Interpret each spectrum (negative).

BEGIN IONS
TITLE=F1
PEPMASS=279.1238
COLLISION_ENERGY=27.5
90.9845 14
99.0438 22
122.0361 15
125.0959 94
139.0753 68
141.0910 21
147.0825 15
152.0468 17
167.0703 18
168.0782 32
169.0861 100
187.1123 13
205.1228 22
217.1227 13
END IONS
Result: The ion is C15H19O5-.

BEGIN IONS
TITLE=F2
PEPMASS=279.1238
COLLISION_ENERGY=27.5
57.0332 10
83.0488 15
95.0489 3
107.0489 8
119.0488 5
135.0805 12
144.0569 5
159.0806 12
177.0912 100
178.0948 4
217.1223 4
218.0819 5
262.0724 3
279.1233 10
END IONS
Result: The ion is C15H19O5-.

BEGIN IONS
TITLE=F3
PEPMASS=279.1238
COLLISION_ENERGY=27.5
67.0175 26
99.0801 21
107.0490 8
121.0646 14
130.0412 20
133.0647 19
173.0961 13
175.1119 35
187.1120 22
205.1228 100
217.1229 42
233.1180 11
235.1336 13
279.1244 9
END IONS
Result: The ion is C15H19O5-.

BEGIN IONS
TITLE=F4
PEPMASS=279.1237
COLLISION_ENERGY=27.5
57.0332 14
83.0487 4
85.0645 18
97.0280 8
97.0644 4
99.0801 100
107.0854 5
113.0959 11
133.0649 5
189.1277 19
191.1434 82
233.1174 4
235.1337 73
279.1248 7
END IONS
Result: The ion is C15H19O5-.

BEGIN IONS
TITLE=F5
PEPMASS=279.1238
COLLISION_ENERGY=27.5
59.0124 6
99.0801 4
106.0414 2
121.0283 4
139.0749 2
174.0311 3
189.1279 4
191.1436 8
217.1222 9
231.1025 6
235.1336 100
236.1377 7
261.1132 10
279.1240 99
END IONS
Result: Losses from the precursor: H2O to 261.1132, CO2 to 235.1336. Ranked ion formulas (unconfirmed): C15H19O5- 0.97. Assuming C15H19O5-: peaks explained: 261.1132 C15H17O4-, 235.1336 C14H19O3-, 231.1025 C14H15O3-, 191.1436 C13H19O-. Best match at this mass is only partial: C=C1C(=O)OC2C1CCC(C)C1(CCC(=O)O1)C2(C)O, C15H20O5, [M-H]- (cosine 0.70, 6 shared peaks).

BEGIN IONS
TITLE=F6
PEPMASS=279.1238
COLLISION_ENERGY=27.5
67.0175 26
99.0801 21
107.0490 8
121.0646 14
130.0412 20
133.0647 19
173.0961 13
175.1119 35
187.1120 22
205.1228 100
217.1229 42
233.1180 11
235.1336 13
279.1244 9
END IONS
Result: The ion is C15H19O5-.

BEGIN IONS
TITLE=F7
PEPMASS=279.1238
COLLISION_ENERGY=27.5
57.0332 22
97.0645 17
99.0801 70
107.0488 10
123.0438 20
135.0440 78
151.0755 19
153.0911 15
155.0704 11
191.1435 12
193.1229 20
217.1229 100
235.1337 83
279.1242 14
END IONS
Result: The ion is C15H19O5-.

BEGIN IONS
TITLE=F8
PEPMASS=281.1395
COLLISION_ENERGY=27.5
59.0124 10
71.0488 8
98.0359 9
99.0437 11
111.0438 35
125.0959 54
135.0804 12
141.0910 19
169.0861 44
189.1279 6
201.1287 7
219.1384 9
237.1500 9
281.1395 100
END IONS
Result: The ion is C15H21O5-.

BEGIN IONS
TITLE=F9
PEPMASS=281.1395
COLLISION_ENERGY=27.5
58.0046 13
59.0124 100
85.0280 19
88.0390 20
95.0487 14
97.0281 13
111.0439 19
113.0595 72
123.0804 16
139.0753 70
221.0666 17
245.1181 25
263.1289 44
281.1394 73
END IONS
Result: The ion is C15H21O5-.

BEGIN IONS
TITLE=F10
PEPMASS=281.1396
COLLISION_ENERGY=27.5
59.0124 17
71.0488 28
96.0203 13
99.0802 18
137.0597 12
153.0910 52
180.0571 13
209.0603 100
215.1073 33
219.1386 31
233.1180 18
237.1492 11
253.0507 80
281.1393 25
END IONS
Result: The ion is C15H21O5-.

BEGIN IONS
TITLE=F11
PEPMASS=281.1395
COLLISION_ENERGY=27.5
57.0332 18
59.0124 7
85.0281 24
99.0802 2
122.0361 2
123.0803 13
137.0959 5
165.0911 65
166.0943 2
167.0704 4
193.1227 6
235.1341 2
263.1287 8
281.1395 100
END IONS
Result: The ion is C15H21O5-.

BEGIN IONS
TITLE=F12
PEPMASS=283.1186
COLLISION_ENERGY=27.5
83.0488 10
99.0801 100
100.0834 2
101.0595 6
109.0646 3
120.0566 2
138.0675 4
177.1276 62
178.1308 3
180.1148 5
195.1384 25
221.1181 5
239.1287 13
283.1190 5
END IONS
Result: Ion formula probably C14H19O6-.

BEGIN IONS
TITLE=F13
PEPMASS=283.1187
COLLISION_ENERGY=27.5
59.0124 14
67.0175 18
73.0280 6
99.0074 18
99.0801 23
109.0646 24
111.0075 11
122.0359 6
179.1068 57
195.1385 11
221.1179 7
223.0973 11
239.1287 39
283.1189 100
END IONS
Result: The ion is C14H19O6-.

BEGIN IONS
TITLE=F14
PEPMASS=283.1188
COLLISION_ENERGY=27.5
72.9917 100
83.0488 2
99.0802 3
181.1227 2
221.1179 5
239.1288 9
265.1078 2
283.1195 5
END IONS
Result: The ion is C14H19O6-.

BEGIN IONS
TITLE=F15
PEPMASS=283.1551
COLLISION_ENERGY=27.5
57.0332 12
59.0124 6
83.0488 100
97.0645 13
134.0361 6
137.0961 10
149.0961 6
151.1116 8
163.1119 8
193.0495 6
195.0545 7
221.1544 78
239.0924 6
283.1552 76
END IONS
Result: Ion C15H23O5-, likely [M-H]- of C15H24O5; structure open.

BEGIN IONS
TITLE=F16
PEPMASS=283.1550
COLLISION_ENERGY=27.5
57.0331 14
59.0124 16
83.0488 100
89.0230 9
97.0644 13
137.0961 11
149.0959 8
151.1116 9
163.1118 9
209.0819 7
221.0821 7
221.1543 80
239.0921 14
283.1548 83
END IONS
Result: Ion C15H23O5-, likely [M-H]- of C15H24O5; structure open.

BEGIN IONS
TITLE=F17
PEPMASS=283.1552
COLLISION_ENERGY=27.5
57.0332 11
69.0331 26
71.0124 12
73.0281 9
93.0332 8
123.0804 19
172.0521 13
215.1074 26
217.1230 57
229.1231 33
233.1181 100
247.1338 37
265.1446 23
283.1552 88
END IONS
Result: Ion C15H23O5-, likely [M-H]- of C15H24O5; structure open. Confidence 0.82.
Fragment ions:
- 215.1074 = C14H15O2- (loss of CH8O3)
- 217.1230 = C14H17O2- (loss of CH6O3)
- 229.1231 = C15H17O2- (loss of 3 H2O)
- 233.1181 = C14H17O3- (loss of CH6O2)
- 247.1338 = C15H19O3- (loss of 2 H2O)
- 265.1446 = C15H21O4- (loss of H2O)
- 283.1552 = C15H23O5- precursor

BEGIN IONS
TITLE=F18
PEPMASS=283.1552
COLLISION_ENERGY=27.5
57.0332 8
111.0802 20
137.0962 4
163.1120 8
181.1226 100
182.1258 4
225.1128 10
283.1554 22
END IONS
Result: Ion C15H23O5-, likely [M-H]- of C15H24O5; structure open.

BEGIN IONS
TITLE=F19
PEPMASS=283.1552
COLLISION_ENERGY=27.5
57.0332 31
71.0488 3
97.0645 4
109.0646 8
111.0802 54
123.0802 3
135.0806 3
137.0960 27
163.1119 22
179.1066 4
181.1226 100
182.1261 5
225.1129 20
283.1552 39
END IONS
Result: Ion C15H23O5-, likely [M-H]- of C15H24O5; structure open.

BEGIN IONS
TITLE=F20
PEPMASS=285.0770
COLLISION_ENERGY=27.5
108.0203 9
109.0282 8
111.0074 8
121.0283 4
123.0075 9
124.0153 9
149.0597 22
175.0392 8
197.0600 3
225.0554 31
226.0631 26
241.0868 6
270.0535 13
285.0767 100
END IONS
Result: The ion is C16H13O5-.

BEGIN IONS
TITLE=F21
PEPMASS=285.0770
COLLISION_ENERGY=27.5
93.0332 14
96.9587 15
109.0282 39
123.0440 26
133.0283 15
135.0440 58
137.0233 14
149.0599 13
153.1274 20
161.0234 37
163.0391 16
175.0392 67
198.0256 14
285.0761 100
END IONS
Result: Ion C16H13O5-, likely [M-H]- of C16H14O5; structure open.

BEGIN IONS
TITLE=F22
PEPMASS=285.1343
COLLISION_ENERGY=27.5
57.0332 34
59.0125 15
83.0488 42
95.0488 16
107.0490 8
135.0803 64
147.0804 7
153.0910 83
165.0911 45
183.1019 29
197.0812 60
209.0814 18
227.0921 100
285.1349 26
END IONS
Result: Ion formula probably C14H21O6-.

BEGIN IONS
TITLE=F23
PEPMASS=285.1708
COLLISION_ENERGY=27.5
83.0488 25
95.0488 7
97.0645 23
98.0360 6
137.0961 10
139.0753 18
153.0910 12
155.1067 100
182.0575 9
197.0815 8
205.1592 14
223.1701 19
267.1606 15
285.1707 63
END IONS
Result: The ion is C15H25O5-.

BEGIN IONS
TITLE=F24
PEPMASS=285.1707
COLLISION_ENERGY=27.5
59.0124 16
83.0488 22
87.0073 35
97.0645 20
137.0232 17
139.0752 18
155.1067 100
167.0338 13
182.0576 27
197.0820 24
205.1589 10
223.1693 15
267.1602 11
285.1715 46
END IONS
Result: The ion is C15H25O5-.

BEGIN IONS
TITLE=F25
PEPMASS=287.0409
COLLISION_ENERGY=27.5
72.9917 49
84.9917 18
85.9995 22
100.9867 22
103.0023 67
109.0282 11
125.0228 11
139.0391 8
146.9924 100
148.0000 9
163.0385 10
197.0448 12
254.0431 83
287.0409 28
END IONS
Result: Ion C11H11O9-, likely [M-H]- of C11H12O9; structure open.

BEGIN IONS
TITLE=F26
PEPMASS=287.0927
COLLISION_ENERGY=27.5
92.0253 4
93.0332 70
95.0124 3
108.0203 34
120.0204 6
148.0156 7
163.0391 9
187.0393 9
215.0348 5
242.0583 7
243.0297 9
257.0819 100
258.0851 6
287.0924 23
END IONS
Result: Losses from the precursor: CH2O to 257.0819. Small ions: 108.0203 C4H2N3O-.

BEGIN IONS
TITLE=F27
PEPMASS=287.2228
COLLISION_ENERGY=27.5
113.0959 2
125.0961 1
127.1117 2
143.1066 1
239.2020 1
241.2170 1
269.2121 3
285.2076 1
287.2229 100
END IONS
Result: The ion is C16H31O4-.

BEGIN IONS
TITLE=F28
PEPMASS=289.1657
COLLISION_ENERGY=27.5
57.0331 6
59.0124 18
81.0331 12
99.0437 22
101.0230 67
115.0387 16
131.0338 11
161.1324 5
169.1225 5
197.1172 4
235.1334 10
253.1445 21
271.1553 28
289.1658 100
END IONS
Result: Ion formula probably C14H25O6-. The call may need more than this one scan.

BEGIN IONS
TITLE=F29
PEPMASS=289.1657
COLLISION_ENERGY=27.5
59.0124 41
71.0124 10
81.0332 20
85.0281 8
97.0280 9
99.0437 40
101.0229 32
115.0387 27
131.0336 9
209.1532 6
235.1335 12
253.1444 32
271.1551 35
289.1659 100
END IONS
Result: Ion formula probably C14H25O6-. The call may need more than this one scan.

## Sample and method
Study organism: Ginkgo biloba
Mass spectrometer: Q Exactive
Study: Reference metabolome of Ginkgo biloba, several tissues, redundant spectra removed
